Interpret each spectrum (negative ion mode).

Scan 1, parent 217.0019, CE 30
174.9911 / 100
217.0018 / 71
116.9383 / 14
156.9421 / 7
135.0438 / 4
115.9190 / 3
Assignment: Mass differences fit C2H2O to 174.9911. Formula candidates: C7H6ClN2O4- (score 0.11, explains 45%). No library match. It comes off at 746 s.

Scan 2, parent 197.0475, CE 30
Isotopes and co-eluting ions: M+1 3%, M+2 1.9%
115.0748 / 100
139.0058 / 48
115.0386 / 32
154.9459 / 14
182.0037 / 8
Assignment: Formula candidates: C6H13O5S- (score 0.65, explains 78%). Top candidate: [M-H]- of C6H14O5S. Under C6H13O5S-: main product ions: 139.0058 C3H7O4S-, 115.0748 C6H11O2-, 115.0386 C5H7O3-. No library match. It comes off at 745 s.

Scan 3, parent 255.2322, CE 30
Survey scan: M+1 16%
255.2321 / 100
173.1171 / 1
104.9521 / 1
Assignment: Tentative composition C16H31O2-. It comes off at 744 s.

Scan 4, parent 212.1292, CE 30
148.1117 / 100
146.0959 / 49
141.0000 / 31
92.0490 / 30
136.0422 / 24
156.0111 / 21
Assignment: Formula: undetermined. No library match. The spectrum may be mixed. It comes off at 743 s.

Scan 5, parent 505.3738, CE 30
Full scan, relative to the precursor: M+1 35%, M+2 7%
445.3514 / 100 [C25H49O6- loss of C2H4O2]
198.2071 / 22
198.2268 / 15
331.2653 / 9
81.9773 / 8
306.7139 / 8
174.1769 / 8
88.9184 / 7
Assignment: Tentative composition C27H53O8-. A better scan would help confirm this. (p = 0.85). It comes off at 745 s.

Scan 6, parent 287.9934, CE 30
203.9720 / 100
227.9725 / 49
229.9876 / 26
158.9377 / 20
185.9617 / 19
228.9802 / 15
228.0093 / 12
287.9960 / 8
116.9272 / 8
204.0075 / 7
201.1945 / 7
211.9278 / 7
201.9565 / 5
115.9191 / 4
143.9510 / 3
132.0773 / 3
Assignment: Likely inorganic or metal-containing ion. (p = 0.80) The spectrum may be mixed. It comes off at 744 s.

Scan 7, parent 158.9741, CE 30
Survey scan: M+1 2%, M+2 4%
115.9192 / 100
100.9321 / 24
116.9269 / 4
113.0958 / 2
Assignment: Likely inorganic or metal-containing ion. (p = 0.80). It comes off at 745 s.

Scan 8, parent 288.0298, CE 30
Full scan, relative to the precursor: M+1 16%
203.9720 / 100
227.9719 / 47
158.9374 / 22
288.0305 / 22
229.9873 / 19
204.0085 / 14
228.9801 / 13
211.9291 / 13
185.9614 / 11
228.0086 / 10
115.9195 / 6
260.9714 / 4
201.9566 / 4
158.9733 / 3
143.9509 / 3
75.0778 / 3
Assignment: Likely inorganic or metal-containing ion. (p = 0.80). It comes off at 744 s.

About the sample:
Species: Homo sapiens
MS platform: Thermo Q Exactive Plus Orbitrap
Sample: time: time point 6; method: CSH, negative mode; material: jejunum lumen supernatant; factor: Time point 6
Title: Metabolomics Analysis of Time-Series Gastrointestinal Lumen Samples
